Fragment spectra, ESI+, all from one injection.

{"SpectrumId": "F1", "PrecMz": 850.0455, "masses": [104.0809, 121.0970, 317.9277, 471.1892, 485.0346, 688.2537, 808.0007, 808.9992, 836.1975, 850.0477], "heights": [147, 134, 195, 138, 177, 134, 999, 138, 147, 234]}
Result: Losses from the precursor: C3H6 to 808.0007. Low-mass fragments fit 104.0809 C3H10N3O+. Retention 245 s.

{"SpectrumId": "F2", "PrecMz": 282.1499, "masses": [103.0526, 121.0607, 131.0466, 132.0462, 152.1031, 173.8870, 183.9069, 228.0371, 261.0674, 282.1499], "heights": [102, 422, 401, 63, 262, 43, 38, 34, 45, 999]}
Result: Tentative composition C18H20NO2+. This scan alone may not settle the call. Retention 272 s.

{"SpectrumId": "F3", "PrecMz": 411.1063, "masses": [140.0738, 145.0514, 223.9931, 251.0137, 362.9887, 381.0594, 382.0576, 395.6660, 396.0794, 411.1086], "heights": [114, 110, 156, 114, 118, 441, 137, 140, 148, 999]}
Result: Tentative formulas, best first: C19H19F3N2O3P+, score 0.17. Retention 275 s.

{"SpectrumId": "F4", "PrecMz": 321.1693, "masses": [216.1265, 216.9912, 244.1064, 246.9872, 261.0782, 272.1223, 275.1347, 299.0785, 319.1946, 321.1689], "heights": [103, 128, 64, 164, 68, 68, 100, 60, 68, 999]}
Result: Tentative composition C16H26NaO5+. Another ion of the same compound would help confirm this. Retention 276 s.

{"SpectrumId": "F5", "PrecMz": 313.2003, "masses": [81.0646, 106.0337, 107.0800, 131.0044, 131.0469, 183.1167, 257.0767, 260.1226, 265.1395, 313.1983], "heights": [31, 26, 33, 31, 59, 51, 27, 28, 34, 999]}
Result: Low-mass fragments fit 107.0800 C3H11N2O2+. Retention 282 s.

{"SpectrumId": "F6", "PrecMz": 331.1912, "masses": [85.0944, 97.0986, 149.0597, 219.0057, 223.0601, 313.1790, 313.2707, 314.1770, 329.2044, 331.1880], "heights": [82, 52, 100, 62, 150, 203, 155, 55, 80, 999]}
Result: Tentative composition C20H27O4+. This scan alone may not settle the call. Retention 417 s.

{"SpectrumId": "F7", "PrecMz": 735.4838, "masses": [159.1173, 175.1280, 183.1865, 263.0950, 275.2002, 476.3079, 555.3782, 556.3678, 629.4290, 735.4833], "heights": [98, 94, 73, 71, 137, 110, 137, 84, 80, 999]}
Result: Tentative composition C38H71O13+. Another ion of the same compound would help confirm this. Retention 427 s.

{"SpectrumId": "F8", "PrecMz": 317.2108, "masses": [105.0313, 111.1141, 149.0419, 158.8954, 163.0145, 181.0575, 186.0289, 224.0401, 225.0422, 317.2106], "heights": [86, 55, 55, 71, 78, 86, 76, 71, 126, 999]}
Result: The ion is C18H30NaO3+. Another ion of the same compound would help confirm this. Retention 450 s.

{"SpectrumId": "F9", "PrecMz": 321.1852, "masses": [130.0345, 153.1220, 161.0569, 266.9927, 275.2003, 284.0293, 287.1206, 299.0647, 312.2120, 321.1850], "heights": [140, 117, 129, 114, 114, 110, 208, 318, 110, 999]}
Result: No confident match or formula. Retention 476 s.

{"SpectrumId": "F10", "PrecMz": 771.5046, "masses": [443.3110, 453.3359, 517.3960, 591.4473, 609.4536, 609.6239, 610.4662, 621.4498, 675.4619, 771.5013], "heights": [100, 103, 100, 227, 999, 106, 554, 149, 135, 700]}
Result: Losses from the precursor: C6H10O5 to 609.4536. Retention 532 s.

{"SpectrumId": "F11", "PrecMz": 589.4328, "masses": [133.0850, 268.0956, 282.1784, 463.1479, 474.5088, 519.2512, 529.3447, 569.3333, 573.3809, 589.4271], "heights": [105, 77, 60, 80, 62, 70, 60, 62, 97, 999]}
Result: Tentative composition C30H62NaO9+. Another ion of the same compound would help confirm this. Retention 573 s.

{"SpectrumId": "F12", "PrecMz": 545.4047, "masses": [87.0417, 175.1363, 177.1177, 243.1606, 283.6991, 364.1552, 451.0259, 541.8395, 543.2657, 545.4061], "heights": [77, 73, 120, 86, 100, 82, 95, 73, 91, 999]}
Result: Tentative composition C28H58NaO8+. Another ion of the same compound would help confirm this. Retention 575 s.

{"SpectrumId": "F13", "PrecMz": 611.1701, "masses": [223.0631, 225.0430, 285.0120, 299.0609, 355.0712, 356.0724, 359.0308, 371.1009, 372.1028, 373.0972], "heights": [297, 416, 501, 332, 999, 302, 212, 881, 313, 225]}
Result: Likely siloxane background ion. Retention 677 s.

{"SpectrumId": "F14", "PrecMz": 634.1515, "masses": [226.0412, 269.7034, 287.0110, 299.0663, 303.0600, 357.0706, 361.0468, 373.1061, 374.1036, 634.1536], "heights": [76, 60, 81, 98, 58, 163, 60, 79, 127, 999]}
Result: Tentative formulas, best first: C30H29NNaO13+, score 0.08. Retention 678 s.

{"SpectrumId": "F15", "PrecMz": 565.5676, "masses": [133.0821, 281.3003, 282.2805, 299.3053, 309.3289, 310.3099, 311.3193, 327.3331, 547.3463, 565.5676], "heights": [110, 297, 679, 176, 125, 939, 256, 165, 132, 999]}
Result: Tentative composition C36H73N2O2+. Retention 691 s.
Candidates for C36H72N2O2 [M+H]+, with the chance of each: N-[2-(hexadecanoylamino)ethyl]octadecanamide, CCCCCCCCCCCCCCCCCC(=O)NCCNC(=O)CCCCCCCCCCCCCCC, p=0.32 | N-[4-(hexadecanoylamino)butyl]hexadecanamide, CCCCCCCCCCCCCCCC(=O)NCCCCNC(=O)CCCCCCCCCCCCCCC, p=0.06 | not listed, p=0.62
Annotated peaks: 565.5676 = C36H73N2O2+ precursor | 327.3331 = C20H43N2O+ | 310.3099 = C20H40NO+ | 299.3053 = C18H39N2O+ | 282.2805 = C18H36NO+

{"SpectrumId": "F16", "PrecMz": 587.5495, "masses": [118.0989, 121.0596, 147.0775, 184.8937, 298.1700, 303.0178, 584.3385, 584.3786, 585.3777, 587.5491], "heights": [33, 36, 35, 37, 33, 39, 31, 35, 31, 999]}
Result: The ion is C36H72N2NaO2+. Another ion of the same compound would help confirm this. Retention 697 s.

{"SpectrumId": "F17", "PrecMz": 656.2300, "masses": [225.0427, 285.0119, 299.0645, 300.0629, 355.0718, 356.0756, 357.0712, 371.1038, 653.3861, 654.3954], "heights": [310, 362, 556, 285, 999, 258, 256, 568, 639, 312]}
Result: Likely siloxane background ion. Retention 766 s.

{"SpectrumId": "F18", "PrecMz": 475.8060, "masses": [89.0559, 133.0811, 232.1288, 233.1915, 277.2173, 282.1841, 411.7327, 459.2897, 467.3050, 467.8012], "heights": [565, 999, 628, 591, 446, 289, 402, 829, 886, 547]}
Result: No annotation. Retention 771 s.

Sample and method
Organism: Citrus sinensis
MS platform: maXis 4G
Material: leaf
Extract: ethanol (100%)
Study: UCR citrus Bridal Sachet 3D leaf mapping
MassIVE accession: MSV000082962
